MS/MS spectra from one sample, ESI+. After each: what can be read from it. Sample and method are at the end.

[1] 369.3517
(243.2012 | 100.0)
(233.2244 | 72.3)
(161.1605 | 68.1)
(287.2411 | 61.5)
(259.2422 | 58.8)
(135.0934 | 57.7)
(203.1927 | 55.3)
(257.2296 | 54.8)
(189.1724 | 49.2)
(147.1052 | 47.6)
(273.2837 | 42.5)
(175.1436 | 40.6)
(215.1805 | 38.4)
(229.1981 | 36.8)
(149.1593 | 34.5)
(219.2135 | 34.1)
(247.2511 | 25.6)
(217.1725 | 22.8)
Composition C27H45+; not identified further. This scan alone may not settle the call. Much of the strong signal is not assigned to this ion. Elutes at 28.0 min.

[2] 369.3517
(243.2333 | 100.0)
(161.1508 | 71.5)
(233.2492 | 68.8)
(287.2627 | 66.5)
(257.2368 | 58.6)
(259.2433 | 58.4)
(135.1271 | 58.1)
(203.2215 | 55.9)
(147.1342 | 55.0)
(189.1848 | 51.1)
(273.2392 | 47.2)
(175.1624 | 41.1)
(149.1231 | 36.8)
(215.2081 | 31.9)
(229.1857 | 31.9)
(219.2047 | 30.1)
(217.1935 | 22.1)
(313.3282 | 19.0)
Composition C27H45+; not identified further. This scan alone may not settle the call. Much of the strong signal is not assigned to this ion. Elutes at 27.8 min.

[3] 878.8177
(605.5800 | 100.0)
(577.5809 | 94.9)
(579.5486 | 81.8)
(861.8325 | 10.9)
Ion formula probably C55H108NO6+. Elutes at 28.6 min.

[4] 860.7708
(563.5000 | 100.0)
(843.7688 | 98.2) <C54H101NO5+•>
(601.5347 | 72.9)
(587.5148 | 71.2)
(561.4875 | 70.4) <C36H65O4+>
(575.5323 | 60.2)
(589.5198 | 28.3) <C38H69O4+>
(603.5410 | 16.7)
(825.7935 | 14.8)
(573.4785 | 14.4) <C36H63NO4+•>
(577.5208 | 12.5) <C37H69O4+>
(565.6207 | 5.0)
Composition C54H102NO6+; not identified further. Class: Glycerolipids. Confidence 0.98. Elutes at 27.5 min.

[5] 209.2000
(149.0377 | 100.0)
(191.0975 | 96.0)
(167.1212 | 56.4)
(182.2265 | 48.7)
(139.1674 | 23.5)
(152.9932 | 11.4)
Likely siloxane background ion. This scan alone may not settle the call. Confidence 0.80. Elutes at 27.2 min.

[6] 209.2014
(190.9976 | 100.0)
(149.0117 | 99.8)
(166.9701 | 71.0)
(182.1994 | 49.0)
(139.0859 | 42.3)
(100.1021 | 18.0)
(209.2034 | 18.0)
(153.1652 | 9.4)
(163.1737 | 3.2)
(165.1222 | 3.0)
Composition C13H25N2+; not identified further. This scan alone may not settle the call. Much of the strong signal is not assigned to this ion. Elutes at 28.4 min.

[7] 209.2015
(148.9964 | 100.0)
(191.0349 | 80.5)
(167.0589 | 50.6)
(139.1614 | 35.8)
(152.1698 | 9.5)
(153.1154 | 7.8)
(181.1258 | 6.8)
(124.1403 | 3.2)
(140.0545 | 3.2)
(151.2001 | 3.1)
Ion formula probably C13H25N2+. This scan alone may not settle the call. Much of the strong signal is not assigned to this ion. Elutes at 28.8 min.

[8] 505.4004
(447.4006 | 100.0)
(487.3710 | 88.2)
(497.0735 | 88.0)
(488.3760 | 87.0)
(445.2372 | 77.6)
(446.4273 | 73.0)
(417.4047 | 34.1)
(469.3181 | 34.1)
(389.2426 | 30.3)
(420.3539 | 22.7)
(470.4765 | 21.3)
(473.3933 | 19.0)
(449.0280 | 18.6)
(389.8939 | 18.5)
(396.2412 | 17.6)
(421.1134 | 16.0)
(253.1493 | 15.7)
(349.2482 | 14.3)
Ion formula probably C30H53N2O4+. Elutes at 28.8 min.

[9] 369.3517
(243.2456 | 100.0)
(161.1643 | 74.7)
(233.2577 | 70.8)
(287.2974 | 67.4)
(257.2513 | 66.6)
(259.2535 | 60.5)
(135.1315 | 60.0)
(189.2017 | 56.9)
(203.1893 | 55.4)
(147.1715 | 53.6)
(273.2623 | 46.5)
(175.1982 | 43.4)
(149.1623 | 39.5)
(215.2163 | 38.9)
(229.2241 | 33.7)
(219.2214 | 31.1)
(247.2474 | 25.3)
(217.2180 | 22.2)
Ion formula probably C27H45+. This scan alone may not settle the call. Much of the strong signal is not assigned to this ion. Elutes at 28.3 min.

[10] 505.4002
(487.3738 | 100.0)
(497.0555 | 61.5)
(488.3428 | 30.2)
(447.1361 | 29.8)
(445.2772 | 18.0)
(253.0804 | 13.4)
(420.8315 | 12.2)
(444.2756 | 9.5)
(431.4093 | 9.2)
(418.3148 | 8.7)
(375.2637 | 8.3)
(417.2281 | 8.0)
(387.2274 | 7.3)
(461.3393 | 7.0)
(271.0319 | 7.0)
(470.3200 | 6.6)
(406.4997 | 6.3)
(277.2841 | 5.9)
Ion formula probably C30H53N2O4+. This scan alone may not settle the call. Much of the strong signal is not assigned to this ion. Elutes at 28.3 min.

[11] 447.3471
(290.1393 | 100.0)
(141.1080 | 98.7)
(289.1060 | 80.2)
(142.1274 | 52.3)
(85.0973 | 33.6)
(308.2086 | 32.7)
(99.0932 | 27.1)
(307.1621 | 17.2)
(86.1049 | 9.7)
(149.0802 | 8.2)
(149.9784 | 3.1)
Ion formula probably C28H47O4+. This scan alone may not settle the call. Much of the strong signal is not assigned to this ion. Elutes at 27.4 min.

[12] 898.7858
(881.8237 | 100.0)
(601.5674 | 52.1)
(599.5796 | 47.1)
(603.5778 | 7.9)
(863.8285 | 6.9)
Ion formula probably C57H104NO6+. Much of the strong signal is not assigned to this ion. Elutes at 27.2 min.

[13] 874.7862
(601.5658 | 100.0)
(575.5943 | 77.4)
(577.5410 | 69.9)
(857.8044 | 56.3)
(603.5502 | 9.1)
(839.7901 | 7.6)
Composition C55H104NO6+; not identified further. This scan alone may not settle the call. Elutes at 27.7 min.

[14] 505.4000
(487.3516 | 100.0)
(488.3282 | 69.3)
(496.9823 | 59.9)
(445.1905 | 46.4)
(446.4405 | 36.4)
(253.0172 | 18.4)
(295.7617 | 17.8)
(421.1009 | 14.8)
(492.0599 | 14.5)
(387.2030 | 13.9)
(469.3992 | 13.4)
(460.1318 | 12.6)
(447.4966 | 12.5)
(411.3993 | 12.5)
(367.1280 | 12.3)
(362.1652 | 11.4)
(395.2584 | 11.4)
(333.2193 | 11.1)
Ion formula probably C30H53N2O4+. This scan alone may not settle the call. Elutes at 28.1 min.

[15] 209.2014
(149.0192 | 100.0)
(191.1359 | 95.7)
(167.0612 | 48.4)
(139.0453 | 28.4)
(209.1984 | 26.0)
Composition C13H25N2+; not identified further. This scan alone may not settle the call. Much of the strong signal is not assigned to this ion. Elutes at 27.3 min.

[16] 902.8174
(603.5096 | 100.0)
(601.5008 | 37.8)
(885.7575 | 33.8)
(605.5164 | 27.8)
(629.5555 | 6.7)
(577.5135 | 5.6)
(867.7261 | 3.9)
Ion formula probably C57H108NO6+. Much of the strong signal is not assigned to this ion. Elutes at 28.2 min.

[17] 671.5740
(303.2300 | 100.0) <C18H32NaO2+>
(671.5746 | 94.2) <C45H76NaO2+ precursor>
(369.3521 | 16.3) <C27H45+>
(161.1327 | 5.6) <C12H17+>
(147.1175 | 5.2) <C11H15+>
(135.1172 | 3.7)
Tentatively the lipid CE 18:2 (C45H76O2, [M+Na]+). Confidence 0.58. Elutes at 28.5 min.

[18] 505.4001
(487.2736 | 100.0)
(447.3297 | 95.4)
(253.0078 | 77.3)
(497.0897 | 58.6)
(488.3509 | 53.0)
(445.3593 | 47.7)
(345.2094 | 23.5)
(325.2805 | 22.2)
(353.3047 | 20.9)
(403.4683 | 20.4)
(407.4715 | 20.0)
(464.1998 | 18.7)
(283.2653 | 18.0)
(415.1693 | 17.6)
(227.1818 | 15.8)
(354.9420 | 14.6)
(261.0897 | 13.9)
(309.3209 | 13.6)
Ion formula probably C30H53N2O4+. This scan alone may not settle the call. Elutes at 27.7 min.

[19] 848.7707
(575.5273 | 100.0) <C34H71O6+>
(551.5189 | 46.4)
(549.5241 | 46.0) <C36H69O3+>
(577.5182 | 32.1) <C37H69O4+>
(831.7597 | 13.1)
(603.5635 | 7.2)
C53H102NO6+; most likely C53H98O6 as [M+NH4]+. No structure assigned. Class: Glycerolipids. This scan alone may not settle the call. Confidence 0.93. Elutes at 27.7 min.

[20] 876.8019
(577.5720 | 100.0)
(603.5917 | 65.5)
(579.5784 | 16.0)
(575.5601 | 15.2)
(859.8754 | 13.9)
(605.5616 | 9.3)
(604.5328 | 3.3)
Composition C55H106NO6+; not identified further. This scan alone may not settle the call. Elutes at 28.2 min.

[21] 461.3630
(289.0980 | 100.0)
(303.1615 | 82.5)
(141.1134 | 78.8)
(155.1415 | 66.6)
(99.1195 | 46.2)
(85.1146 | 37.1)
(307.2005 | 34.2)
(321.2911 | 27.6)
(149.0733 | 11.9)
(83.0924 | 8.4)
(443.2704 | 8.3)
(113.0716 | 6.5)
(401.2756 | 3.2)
Ion formula probably C29H49O4+. Another ion of the same compound would help confirm this. Much of the strong signal is not assigned to this ion. Elutes at 27.3 min.

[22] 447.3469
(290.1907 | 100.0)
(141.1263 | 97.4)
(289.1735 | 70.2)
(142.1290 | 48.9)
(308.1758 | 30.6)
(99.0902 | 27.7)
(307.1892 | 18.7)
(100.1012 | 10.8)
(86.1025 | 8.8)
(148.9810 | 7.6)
Ion formula probably C28H47O4+. This scan alone may not settle the call. Much of the strong signal is not assigned to this ion. Elutes at 27.9 min.

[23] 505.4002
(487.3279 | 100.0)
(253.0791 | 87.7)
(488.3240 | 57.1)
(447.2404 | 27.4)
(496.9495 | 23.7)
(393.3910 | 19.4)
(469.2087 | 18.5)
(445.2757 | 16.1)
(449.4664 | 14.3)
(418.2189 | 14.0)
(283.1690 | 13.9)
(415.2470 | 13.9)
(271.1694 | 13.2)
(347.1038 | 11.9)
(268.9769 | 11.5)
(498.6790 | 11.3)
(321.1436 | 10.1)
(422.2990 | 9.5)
Ion formula probably C30H53N2O4+. This scan alone may not settle the call. Elutes at 27.4 min.

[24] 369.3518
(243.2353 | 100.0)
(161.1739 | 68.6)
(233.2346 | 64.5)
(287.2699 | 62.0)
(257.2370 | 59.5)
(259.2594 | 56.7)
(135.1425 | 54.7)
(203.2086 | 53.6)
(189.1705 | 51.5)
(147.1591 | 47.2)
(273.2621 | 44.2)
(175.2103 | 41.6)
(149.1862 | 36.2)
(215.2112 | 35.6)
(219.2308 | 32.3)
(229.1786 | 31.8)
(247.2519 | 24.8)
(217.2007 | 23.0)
Ion formula probably C27H45+. This scan alone may not settle the call. Much of the strong signal is not assigned to this ion. Elutes at 28.9 min.

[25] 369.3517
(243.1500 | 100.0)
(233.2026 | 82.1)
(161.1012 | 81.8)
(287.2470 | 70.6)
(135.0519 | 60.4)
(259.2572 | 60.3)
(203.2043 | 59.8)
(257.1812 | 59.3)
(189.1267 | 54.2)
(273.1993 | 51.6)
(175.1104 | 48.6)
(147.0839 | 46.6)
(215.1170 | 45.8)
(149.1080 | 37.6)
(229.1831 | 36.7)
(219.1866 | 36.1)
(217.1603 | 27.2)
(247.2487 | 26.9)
Ion formula probably C27H45+. This scan alone may not settle the call. Much of the strong signal is not assigned to this ion. Elutes at 28.5 min.

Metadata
Mass spectrometer: LTQ Velos ETD
Run type: pooled QC
Method: LC-MS/MS lipidomics, positive mode
Title: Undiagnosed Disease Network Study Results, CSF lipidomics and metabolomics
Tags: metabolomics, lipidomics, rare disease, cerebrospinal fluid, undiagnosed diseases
